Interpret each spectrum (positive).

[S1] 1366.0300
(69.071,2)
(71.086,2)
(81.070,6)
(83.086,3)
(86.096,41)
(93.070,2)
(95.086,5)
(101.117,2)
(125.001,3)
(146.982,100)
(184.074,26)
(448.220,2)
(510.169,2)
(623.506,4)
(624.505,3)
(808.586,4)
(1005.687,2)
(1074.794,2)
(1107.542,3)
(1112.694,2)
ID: Small ions: 86.096 C5H12N+, 81.070 C6H9+. Observed at 366 s.

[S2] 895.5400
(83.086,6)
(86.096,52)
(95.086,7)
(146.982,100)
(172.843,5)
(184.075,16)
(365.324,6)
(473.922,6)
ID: Small ions: 95.086 C7H11+, 86.096 C5H12N+, 83.086 C6H11+. Observed at 404 s.

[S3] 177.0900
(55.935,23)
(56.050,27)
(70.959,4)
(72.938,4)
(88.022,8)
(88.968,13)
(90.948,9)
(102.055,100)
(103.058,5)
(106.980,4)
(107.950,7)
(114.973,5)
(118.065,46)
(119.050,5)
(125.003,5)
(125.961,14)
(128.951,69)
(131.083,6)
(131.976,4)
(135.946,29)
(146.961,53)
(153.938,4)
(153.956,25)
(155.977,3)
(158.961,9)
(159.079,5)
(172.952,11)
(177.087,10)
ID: Small ions: 118.065 C8H8N+, 56.050 C3H6N+. Observed at 51 s.

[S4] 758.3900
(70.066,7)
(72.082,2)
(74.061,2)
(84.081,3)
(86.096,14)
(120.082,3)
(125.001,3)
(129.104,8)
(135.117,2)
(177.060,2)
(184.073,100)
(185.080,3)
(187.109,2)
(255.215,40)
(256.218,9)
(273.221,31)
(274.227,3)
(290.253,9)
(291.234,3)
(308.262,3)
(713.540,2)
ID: Small ions: 86.096 C5H12N+, 70.066 C4H8N+. Observed at 237 s.

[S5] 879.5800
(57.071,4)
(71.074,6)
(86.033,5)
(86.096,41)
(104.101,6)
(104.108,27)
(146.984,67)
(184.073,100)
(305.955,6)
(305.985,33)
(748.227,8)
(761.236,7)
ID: Small ions: 104.108 C5H14NO+, 86.096 C5H12N+. Observed at 457 s.

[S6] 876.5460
(57.071,2)
(67.055,2)
(69.071,2)
(71.073,3)
(86.096,49) [C5H12N+]
(93.070,2)
(95.086,2)
(125.001,4)
(146.982,52) [C2H5NaO4P+]
(184.073,100)
(185.079,2)
(262.256,3)
(367.930,2)
(411.198,2)
(516.196,3)
(693.496,11)
(694.492,3)
(717.926,3)
ID: Tentative composition C50H80NNaO8P+. This ion alone may not settle the call. Observed at 352 s.

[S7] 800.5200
(86.096,29) [C5H12N+]
(95.086,3)
(146.982,35) [C2H5NaO4P+]
(184.073,100)
(185.079,9)
(198.092,4) [C13H12NO+]
(352.971,2)
(410.273,2)
(512.062,2)
(531.706,2)
(546.321,2)
(617.464,8) [C36H67NaO4P+]
(618.464,3)
(665.233,2)
(674.028,2)
(738.618,3)
ID: Tentative composition C44H76NNaO8P+. Class: Glycerophospholipids. Observed at 411 s.

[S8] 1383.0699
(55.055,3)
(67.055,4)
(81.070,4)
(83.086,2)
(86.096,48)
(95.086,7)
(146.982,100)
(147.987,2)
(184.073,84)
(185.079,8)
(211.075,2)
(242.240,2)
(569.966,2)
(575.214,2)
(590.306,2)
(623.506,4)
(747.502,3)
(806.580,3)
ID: Small ions: 95.086 C7H11+, 86.096 C5H12N+. Observed at 362 s.

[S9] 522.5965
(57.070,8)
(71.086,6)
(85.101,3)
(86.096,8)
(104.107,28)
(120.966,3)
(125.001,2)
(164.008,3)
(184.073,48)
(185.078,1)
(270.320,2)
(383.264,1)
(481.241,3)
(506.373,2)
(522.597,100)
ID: Small ions: 104.107 C5H14NO+, 86.096 C5H12N+, 85.101 C6H13+, 71.086 C5H11+, 57.070 C4H9+. Observed at 460 s.

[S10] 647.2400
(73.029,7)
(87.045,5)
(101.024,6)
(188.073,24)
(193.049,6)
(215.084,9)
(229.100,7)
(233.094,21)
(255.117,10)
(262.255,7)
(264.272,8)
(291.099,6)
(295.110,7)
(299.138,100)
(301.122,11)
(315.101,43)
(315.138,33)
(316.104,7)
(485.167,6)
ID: Small ions: 101.024 C4H5O3+, 87.045 C4H7O2+, 73.029 C3H5O2+. Observed at 259 s.

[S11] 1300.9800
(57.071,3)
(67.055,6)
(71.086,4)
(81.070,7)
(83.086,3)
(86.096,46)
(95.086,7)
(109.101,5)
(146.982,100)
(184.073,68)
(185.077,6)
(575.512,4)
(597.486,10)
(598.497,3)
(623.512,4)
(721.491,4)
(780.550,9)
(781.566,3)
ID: Small ions: 95.086 C7H11+, 86.096 C5H12N+, 81.070 C6H9+, 67.055 C5H7+. Observed at 344 s.

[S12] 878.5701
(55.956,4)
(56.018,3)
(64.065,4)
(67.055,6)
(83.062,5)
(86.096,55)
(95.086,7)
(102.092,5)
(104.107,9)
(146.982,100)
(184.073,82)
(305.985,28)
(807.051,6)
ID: Small ions: 104.107 C5H14NO+, 102.092 C5H12NO+, 95.086 C7H11+, 86.096 C5H12N+, 67.055 C5H7+. Observed at 421 s.

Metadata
Species: Homo sapiens
MS platform: Q Exactive
Preparation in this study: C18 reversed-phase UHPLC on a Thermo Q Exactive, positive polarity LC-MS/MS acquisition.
Method: C18 RP-UHPLC, positive mode, Q Exactive
Material: blood plasma
Study: ONR HumanStudy
MassIVE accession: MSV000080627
